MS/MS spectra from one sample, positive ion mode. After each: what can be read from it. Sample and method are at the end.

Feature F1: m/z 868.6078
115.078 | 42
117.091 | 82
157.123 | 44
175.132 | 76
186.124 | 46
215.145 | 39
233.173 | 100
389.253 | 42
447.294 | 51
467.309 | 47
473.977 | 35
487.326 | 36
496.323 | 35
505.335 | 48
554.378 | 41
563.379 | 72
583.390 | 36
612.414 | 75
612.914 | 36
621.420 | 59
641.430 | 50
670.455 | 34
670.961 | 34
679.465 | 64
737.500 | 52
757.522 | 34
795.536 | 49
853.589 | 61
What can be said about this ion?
Fragments with one fitting formula: 157.123 C9H17O2+, 117.091 C6H13O2+. No formula scored well. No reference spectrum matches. tR 10.9 min.

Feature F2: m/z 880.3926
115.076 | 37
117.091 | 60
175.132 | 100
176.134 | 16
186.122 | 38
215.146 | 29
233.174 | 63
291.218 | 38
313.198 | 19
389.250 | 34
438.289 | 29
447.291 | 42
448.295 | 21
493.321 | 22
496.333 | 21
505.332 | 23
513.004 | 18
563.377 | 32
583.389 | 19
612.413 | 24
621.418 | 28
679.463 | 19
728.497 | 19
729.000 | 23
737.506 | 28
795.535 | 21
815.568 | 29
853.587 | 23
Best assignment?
Fragments with one fitting formula: 117.091 C6H13O2+, 115.076 C6H11O2+. No formula scored well. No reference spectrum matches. tR 11.9 min.

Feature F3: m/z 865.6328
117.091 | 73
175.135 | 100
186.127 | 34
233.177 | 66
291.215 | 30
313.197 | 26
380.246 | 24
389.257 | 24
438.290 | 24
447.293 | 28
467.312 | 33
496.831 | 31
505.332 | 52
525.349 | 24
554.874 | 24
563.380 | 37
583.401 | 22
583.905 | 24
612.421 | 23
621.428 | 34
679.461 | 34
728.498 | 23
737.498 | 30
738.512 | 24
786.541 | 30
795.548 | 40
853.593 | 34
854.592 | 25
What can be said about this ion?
No formula scored well. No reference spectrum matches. tR 10.9 min.

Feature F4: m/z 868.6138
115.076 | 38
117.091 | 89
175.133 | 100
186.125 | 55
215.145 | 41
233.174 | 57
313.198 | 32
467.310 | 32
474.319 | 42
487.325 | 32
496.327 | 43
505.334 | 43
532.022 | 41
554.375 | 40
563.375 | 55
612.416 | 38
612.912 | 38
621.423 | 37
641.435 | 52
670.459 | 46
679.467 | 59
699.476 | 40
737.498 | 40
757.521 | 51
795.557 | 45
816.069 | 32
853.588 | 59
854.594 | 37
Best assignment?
Fragments with one fitting formula: 117.091 C6H13O2+, 115.076 C6H11O2+. No formula scored well. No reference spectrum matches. tR 10.4 min.

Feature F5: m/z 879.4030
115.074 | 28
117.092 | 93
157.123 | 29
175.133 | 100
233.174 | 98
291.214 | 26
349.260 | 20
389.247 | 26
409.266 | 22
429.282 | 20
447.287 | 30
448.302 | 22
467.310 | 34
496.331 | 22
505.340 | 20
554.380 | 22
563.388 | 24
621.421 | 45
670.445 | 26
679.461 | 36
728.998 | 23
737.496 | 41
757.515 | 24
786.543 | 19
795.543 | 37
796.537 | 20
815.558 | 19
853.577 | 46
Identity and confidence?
Fragments with one fitting formula: 157.123 C9H17O2+, 117.092 C6H13O2+. No formula scored well. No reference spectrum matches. tR 11.6 min.

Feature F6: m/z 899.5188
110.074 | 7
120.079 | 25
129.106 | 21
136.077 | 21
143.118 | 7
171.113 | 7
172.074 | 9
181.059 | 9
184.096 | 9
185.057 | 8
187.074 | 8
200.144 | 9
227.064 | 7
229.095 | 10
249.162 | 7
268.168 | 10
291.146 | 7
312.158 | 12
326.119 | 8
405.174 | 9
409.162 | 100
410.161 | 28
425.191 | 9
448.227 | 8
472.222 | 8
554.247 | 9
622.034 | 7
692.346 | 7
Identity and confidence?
Fragments with one fitting formula: 171.113 C8H15N2O2+. No formula scored well. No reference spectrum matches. tR 5.5 min.

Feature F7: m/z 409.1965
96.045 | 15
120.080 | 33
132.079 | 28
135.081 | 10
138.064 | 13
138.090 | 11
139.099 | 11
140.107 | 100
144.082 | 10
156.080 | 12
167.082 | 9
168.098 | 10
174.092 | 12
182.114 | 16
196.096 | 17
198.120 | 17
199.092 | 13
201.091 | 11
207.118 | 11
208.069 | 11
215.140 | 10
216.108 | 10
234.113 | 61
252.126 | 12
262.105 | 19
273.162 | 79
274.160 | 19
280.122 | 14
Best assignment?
Fragments with one fitting formula: 144.082 C10H10N+, 140.107 C8H14NO+, 135.081 C9H11O+, 120.080 C8H10N+, 96.045 C5H6NO+. Commonly read as 120.080 (phenylalanine immonium), though other structures fit. No formula scored well. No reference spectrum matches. tR 3.2 min.

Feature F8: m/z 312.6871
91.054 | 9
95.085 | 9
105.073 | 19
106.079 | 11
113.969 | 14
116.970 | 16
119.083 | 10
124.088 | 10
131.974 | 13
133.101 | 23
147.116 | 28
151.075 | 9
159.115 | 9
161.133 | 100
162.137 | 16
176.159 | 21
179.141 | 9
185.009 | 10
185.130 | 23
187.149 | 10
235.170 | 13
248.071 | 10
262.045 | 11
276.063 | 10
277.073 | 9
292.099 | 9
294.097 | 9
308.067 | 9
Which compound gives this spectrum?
No formula scored well. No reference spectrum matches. tR 7.5 min.

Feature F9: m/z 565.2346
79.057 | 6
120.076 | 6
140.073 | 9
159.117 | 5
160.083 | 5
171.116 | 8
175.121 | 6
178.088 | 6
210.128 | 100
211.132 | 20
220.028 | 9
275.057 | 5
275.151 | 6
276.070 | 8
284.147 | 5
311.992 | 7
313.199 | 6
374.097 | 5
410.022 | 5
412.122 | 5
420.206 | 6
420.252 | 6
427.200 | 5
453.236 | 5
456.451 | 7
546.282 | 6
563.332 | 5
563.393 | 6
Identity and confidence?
Best ion formula, uncertain: C22H37N4O13+. (p = 0.56). tR 4.2 min.
Peak formulas, by exact mass: 120.076: C3H10N3O2+ | 159.117: C12H15+ | 171.116: C13H15+ | 210.128: C15H16N+ | 284.147: C9H22N3O7+ | 313.199: C12H29N2O7+ | 412.122: C13H22N3O12+ loss of C9H15NO

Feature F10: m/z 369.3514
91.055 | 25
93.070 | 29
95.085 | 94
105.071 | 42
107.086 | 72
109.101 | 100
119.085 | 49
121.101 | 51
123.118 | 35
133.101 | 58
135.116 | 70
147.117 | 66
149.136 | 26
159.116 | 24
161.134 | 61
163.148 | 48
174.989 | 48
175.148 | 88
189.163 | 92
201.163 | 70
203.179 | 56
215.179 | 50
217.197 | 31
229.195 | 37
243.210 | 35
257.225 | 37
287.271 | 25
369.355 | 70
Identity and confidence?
Fragments with one fitting formula: 163.148 C12H19+, 147.117 C11H15+, 133.101 C10H13+, 121.101 C9H13+, 109.101 C8H13+, 107.086 C8H11+, 95.085 C7H11+, 93.070 C7H9+, 91.055 C7H7+. Commonly read as 91.055 (benzyl or tropylium), though other structures fit. No formula scored well. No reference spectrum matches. tR 8.3 min.

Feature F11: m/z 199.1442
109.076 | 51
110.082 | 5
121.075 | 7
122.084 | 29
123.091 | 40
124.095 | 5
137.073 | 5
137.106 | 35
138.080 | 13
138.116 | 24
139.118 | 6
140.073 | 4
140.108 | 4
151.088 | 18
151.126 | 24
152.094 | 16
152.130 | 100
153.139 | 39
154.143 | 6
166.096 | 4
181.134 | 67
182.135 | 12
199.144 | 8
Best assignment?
Best ion formula, uncertain: C10H19N2O2+. Another ion of the same compound would help confirm this. (p = 0.59). tR 0.4 min.
Peak formulas, by exact mass: 109.076: C6H9N2+ loss of C4H10O2 | 122.084: C7H10N2+• | 140.108: C8H14NO+ loss of C2H5NO | 151.088: C8H11N2O+ loss of C2H8O | 152.094: C8H12N2O+• | 153.139: C9H17N2+ loss of CH2O2 | 181.134: C10H17N2O+ loss of H2O | 199.144: C10H19N2O2+ precursor

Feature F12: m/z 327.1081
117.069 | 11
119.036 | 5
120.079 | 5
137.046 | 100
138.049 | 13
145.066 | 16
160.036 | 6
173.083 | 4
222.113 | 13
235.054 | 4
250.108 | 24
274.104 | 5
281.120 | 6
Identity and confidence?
Candidate ion formulas, none certain: C16H15N4O4+ (51% of fragment height). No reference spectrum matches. tR 3.0 min.

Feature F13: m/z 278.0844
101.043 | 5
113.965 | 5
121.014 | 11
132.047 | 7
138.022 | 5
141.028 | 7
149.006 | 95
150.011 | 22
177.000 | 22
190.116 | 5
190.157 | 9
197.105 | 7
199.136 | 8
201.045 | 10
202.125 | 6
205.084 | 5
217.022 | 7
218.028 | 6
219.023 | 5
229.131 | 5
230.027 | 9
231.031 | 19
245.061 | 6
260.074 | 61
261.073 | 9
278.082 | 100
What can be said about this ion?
Neutral losses: H2O to 260.074. Candidate ion formulas, none certain: C14H16NO3S+ (42% of fragment height). Top candidate: [M+H]+ of C14H15NO3S. Assuming C14H16NO3S+: fragment formulas: 260.074 C14H14NO2S+, 230.027 C12H8NO2S+, 218.028 C11H8NO2S+, 149.006 C8H5OS+, 138.022 C3H8NO3S+, 113.965 C3NO2S+. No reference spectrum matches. tR 4.7 min.

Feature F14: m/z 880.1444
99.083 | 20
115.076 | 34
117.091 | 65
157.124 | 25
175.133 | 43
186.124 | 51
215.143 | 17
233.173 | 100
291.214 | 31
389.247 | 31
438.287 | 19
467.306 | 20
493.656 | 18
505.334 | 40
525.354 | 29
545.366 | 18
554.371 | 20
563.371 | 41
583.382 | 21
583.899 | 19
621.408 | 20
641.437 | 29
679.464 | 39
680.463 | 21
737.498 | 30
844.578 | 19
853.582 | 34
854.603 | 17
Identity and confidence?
Fragments with one fitting formula: 117.091 C6H13O2+, 115.076 C6H11O2+. No formula scored well. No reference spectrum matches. tR 11.9 min.

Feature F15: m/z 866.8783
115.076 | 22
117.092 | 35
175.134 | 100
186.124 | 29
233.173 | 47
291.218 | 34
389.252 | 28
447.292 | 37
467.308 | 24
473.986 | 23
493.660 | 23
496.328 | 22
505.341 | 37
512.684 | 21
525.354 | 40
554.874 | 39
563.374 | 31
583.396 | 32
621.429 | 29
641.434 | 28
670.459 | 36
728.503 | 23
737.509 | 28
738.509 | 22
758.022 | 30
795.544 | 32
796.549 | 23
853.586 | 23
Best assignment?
Fragments with one fitting formula: 117.092 C6H13O2+, 115.076 C6H11O2+. No formula scored well. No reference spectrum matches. tR 9.7 min.

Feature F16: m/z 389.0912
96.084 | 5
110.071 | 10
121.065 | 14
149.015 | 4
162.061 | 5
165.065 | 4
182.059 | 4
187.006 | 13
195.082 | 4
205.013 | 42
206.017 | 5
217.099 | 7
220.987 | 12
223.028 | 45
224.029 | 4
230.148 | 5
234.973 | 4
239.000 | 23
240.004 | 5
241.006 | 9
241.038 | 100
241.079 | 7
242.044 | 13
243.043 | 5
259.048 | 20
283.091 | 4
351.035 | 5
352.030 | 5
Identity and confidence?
Fragments with one fitting formula: 121.065 C8H9O+, 110.071 C5H8N3+. No formula scored well. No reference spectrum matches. tR 2.7 min.

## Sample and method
Organism or sample type: Mus musculus
Acquired on: impact
Material: caecum tissue
Health: healthy
Method: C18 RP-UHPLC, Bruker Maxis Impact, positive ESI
Extract: methanol-water (1:1)
Dataset: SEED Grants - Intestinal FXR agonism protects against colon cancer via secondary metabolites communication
Keywords: SEED Grants, Mouse, GNPS, Metabolomics
